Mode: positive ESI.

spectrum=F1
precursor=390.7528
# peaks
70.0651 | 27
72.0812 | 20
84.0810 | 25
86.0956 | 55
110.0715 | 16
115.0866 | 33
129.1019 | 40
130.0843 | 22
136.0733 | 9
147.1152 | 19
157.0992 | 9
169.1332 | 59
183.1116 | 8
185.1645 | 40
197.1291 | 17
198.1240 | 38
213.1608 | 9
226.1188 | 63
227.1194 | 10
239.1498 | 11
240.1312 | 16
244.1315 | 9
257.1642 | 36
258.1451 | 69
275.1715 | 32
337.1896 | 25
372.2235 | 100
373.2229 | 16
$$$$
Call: Low-mass fragments fit 115.0866 C5H11N2O+, 86.0956 C5H12N+, 84.0810 C5H10N+, 72.0812 C4H10N+, 70.0651 C4H8N+. Often a marker: 86.0956 (leucine or isoleucine immonium), 84.0810 (lysine or pipecolate immonium), 70.0651 (proline immonium); isomers are possible. Formula: undetermined. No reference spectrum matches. Retention time: 2.8 min.

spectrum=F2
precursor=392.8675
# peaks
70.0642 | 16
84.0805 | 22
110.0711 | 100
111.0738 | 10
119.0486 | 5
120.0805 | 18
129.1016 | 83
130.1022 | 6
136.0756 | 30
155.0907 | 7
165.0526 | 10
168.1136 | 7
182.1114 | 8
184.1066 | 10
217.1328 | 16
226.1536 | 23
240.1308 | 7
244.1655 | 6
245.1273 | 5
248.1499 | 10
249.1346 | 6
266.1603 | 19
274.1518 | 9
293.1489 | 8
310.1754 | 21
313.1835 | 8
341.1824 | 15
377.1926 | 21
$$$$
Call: Low-mass fragments fit 120.0805 C8H10N+, 84.0805 C5H10N+, 70.0642 C4H8N+. Often a marker: 120.0805 (phenylalanine immonium), 84.0805 (lysine or pipecolate immonium), 70.0642 (proline immonium); isomers are possible. Formula: undetermined. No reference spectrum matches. Retention time: 3.1 min.

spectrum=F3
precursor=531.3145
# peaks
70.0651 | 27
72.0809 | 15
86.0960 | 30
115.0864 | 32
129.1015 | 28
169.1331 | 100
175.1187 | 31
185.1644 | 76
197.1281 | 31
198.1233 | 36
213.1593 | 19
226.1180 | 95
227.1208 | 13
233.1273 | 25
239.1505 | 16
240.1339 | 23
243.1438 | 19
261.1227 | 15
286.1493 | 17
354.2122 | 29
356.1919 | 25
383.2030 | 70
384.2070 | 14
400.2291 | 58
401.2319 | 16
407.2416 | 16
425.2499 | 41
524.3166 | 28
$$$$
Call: Low-mass fragments fit 115.0864 C5H11N2O+, 86.0960 C5H12N+, 72.0809 C4H10N+, 70.0651 C4H8N+. Often a marker: 86.0960 (leucine or isoleucine immonium), 70.0651 (proline immonium); isomers are possible. Formula: undetermined. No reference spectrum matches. Retention time: 3.2 min.

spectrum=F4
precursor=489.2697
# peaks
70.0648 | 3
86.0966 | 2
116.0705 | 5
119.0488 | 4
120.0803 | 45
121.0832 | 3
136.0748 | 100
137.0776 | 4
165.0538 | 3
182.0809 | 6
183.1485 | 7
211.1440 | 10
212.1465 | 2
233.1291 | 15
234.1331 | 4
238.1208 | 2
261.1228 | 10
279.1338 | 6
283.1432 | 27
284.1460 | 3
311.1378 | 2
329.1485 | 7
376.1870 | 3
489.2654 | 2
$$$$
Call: Tentatively CC(C)CC(N)C(=O)N1CCCC1C(=O)NC(Cc1ccc(O)cc1)C(=O)N1CCCC1C(=O)O or a related isomer (C25H36N4O6, [M+H]+). Class: Polypeptides. This scan alone may not settle the call. Retention time: 3.2 min.
Structure candidates for C25H36N4O6 [M+H]+, most likely first: CC(C)CC(N)C(=O)N1CCCC1C(=O)NC(Cc1ccc(O)cc1)C(=O)N1CCCC1C(=O)O: 0.30; CCC(C)C(N)C(=O)N1CCCC1C(=O)NC(Cc1ccc(O)cc1)C(=O)N1CCCC1C(=O)O (in silico): 0.05; something else: 0.65
Assigned peaks: 116.0705 = C5H10NO2+; 119.0488 = C8H7O+; 120.0803 = C8H10N+; 136.0748 = C8H10NO+; 182.0809 = C9H12NO3+; 183.1485 = C10H19N2O+; 211.1440 = C11H19N2O2+; 233.1291 = C13H17N2O2+; 261.1228 = C14H17N2O3+; 279.1338 = C14H19N2O4+; 283.1432 = C17H19N2O2+; 329.1485 = C18H21N2O4+; 489.2654 = precursor

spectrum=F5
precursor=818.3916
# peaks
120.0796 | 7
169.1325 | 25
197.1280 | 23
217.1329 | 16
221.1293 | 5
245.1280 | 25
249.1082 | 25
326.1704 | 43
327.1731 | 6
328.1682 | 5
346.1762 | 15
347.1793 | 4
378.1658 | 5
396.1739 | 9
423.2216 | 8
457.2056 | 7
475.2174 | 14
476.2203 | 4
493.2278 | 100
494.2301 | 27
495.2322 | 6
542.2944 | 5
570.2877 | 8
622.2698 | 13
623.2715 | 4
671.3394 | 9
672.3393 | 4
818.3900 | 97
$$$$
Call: Ion C38H56N7O13+, likely [M+H]+ of C38H55N7O13; structure open. Retention time: 3.2 min.
Structure candidates for C38H55N7O13 [M+H]+, most likely first: CC(C)C(NC(=O)C1CCCN1)C(=O)NC(CCC(=O)O)C(=O)N1CCCC1C(=O)NC(Cc1ccccc1)C(=O)NC(C(=O)NC(CCC(=O)O)C(=O)O)C(C)O (in silico): 0.19; something else: 0.81
Assigned peaks: 120.0796 = C8H10N+; 169.1325 = C9H17N2O+; 197.1280 = C10H17N2O2+; 217.1329 = C13H17N2O+; 221.1293 = C12H17N2O2+; 245.1280 = C14H17N2O2+; 328.1682 = C23H22NO+; 818.3900 = precursor

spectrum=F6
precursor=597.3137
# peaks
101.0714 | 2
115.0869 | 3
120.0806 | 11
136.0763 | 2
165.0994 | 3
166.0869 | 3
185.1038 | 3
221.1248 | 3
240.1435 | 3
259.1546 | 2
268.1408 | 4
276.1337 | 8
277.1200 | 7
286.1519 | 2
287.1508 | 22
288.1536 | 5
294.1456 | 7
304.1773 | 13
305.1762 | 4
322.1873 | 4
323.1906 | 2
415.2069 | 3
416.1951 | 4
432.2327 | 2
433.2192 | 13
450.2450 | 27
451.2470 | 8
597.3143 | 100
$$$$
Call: Ion C29H41N8O6+, likely [M+H]+ of C29H40N8O6; structure open. Class: Polypeptides. This scan alone may not settle the call. Retention time: 2.7 min.
Structure candidates for C29H40N8O6 [M+H]+, most likely first: N=C(N)NCCCC(NC(=O)C(N)Cc1ccccc1)C(=O)NC(CCC(N)=O)C(=O)NC(Cc1ccccc1)C(=O)O (in silico): 0.19; something else: 0.81
Assigned peaks: 101.0714 = C4H9N2O+; 115.0869 = C5H11N2O+; 120.0806 = C8H10N+; 136.0763 = C8H10NO+; 166.0869 = C9H12NO2+; 185.1038 = C7H13N4O2+; 268.1408 = C11H18N5O3+; 276.1337 = C14H18N3O3+; 304.1773 = C15H22N5O2+; 305.1762 = C19H21N4+; 322.1873 = C15H24N5O3+; 415.2069 = C20H27N6O4+; 416.1951 = C25H26N3O3+; 432.2327 = C20H30N7O4+; 433.2192 = C20H29N6O5+; 450.2450 = C20H32N7O5+; 597.3143 = precursor

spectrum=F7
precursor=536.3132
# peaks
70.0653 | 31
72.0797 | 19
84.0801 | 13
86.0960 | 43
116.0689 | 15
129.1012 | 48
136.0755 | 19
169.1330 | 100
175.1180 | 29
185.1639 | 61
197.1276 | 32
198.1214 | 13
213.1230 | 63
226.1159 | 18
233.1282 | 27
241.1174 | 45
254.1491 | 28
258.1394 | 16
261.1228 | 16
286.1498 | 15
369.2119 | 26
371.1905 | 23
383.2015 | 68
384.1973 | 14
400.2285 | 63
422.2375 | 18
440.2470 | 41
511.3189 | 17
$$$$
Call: Low-mass fragments fit 86.0960 C5H12N+, 84.0801 C5H10N+, 72.0797 C4H10N+, 70.0653 C4H8N+. Often a marker: 86.0960 (leucine or isoleucine immonium), 70.0653 (proline immonium); isomers are possible. Formula: undetermined. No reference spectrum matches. Retention time: 3.4 min.

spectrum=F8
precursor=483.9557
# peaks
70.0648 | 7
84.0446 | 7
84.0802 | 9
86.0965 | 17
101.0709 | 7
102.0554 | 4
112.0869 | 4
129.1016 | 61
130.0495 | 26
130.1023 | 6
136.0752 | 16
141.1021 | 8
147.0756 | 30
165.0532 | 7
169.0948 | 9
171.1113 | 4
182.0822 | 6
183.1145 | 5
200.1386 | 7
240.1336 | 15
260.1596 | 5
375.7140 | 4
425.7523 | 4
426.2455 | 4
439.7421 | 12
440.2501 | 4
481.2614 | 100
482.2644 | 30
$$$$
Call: Low-mass fragments fit 147.0756 C5H11N2O3+, 130.0495 C5H8NO3+, 101.0709 C4H9N2O+, 86.0965 C5H12N+, 84.0802 C5H10N+, 84.0446 C4H6NO+, 70.0648 C4H8N+. Often a marker: 86.0965 (leucine or isoleucine immonium); isomers are possible. Formula: undetermined. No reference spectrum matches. Retention time: 3.1 min.

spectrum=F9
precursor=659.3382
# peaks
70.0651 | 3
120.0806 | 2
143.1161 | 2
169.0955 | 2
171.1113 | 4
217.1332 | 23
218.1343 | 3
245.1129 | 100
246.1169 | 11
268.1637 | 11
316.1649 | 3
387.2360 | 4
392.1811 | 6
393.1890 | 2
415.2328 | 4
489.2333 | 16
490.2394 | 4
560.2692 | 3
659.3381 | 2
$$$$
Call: [M+H]+ of C32H46N6O9; probably CC(NC(=O)C(N)C(C)C)C(=O)N1CCCC1C(=O)NC(Cc1ccccc1)C(=O)N1CCCC1C(=O)NC(CCC(=O)O)C(=O)O or a near isomer. Class: Carboxylic acids and derivatives. Retention time: 3.3 min.
Structure candidates for C32H46N6O9 [M+H]+, most likely first: CC(NC(=O)C(N)C(C)C)C(=O)N1CCCC1C(=O)NC(Cc1ccccc1)C(=O)N1CCCC1C(=O)NC(CCC(=O)O)C(=O)O: 0.80; something else: 0.20
Assigned peaks: 217.1332 = C13H17N2O+; 392.1811 = C19H26N3O6+; 489.2333 = C24H33N4O7+; 659.3381 = precursor

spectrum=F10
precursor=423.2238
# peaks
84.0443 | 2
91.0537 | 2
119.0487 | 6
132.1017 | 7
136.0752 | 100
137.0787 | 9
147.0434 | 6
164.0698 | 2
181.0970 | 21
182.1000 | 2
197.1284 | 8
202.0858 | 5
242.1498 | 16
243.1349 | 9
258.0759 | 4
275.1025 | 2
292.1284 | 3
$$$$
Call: Tentatively Tyr-Gln-Leu, CC(C)CC(NC(=O)C(CCC(N)=O)NC(=O)C(N)Cc1ccc(O)cc1)C(=O)O or a related isomer (C20H30N4O6, [M+H]+). Class: Carboxylic acids and derivatives. Retention time: 2.9 min.
Structure candidates for C20H30N4O6 [M+H]+, most likely first: Tyr-Gln-Leu, CC(C)CC(NC(=O)C(CCC(N)=O)NC(=O)C(N)Cc1ccc(O)cc1)C(=O)O: 0.34; Tyr-Gln-Ile, CCC(C)C(NC(=O)C(CCC(N)=O)NC(=O)C(N)Cc1ccc(O)cc1)C(=O)O: 0.11; something else: 0.55
Assigned peaks: 119.0487 = C8H7O+; 132.1017 = C6H14NO2+; 136.0752 = C8H10NO+; 147.0434 = C9H7O2+; 181.0970 = C9H13N2O2+; 197.1284 = C10H17N2O2+; 202.0858 = C12H12NO2+; 242.1498 = C11H20N3O3+; 243.1349 = C11H19N2O4+

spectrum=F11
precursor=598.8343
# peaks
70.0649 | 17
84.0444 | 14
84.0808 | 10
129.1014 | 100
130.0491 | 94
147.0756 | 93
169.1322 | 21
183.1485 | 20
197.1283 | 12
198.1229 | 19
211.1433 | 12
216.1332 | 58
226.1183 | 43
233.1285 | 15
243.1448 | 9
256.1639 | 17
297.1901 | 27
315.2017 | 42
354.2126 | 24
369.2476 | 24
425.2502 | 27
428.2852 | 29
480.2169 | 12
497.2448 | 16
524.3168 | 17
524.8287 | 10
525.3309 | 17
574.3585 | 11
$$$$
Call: Low-mass fragments fit 147.0756 C5H11N2O3+, 130.0491 C5H8NO3+, 84.0808 C5H10N+, 84.0444 C4H6NO+, 70.0649 C4H8N+. Often a marker: 70.0649 (proline immonium); isomers are possible. Formula: undetermined. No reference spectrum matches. Retention time: 3.4 min.

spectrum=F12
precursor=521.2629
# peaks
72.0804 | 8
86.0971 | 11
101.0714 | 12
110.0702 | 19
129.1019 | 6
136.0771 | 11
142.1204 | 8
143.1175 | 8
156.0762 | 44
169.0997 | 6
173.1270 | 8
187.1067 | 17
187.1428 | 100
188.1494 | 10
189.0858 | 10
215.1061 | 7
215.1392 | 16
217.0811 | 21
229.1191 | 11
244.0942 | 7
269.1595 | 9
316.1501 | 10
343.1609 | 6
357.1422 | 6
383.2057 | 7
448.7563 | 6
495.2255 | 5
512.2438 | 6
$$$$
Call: Low-mass fragments fit 156.0762 C6H10N3O2+, 101.0714 C4H9N2O+, 86.0971 C5H12N+, 72.0804 C4H10N+. Formula: undetermined. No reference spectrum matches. Retention time: 3.0 min.

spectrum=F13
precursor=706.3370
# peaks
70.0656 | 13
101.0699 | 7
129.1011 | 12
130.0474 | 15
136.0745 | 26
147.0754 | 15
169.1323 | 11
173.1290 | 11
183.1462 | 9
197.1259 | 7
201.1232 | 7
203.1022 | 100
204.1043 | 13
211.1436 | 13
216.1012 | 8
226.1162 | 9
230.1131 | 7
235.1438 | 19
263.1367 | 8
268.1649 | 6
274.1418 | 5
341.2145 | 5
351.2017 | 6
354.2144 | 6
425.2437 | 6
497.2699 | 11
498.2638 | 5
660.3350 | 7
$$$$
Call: Low-mass fragments fit 147.0754 C5H11N2O3+, 101.0699 C4H9N2O+, 70.0656 C4H8N+. Formula: undetermined. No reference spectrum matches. Retention time: 3.3 min.

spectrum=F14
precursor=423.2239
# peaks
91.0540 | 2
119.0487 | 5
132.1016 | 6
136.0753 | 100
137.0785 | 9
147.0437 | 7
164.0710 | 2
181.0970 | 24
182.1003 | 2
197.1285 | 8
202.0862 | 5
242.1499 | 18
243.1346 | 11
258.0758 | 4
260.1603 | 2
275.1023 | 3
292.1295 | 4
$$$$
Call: Tentatively Tyr-Gln-Leu, CC(C)CC(NC(=O)C(CCC(N)=O)NC(=O)C(N)Cc1ccc(O)cc1)C(=O)O or a related isomer (C20H30N4O6, [M+H]+). Retention time: 2.9 min.
Structure candidates for C20H30N4O6 [M+H]+, most likely first: Tyr-Gln-Leu, CC(C)CC(NC(=O)C(CCC(N)=O)NC(=O)C(N)Cc1ccc(O)cc1)C(=O)O: 0.34; Tyr-Gln-Ile, CCC(C)C(NC(=O)C(CCC(N)=O)NC(=O)C(N)Cc1ccc(O)cc1)C(=O)O: 0.11; something else: 0.55
Assigned peaks: 119.0487 = C8H7O+; 132.1016 = C6H14NO2+; 136.0753 = C8H10NO+; 147.0437 = C9H7O2+; 181.0970 = C9H13N2O2+; 197.1285 = C10H17N2O2+; 202.0862 = C12H12NO2+; 242.1499 = C11H20N3O3+; 243.1346 = C11H19N2O4+; 292.1295 = C14H18N3O4+

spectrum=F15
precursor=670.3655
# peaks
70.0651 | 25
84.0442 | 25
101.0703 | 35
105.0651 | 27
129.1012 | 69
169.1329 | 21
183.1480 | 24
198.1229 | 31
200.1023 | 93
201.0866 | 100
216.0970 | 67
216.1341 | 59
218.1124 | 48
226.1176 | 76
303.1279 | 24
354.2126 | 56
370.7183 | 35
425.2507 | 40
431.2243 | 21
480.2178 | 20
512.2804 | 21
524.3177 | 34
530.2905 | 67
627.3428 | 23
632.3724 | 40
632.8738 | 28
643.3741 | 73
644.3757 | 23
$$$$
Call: Low-mass fragments fit 105.0651 C3H9N2O2+, 101.0703 C4H9N2O+, 84.0442 C4H6NO+, 70.0651 C4H8N+. Often a marker: 84.0442 (glutamate or glutamine fragment), 70.0651 (proline immonium); isomers are possible. Formula: undetermined. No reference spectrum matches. Retention time: 3.4 min.

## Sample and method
Species: Mus musculus
MS platform: impact
Preparation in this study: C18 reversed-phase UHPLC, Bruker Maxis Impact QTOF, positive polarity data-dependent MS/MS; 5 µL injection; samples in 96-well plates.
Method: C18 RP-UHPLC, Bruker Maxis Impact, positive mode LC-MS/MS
Tags: GNPS, Metabolomics, mus musculus
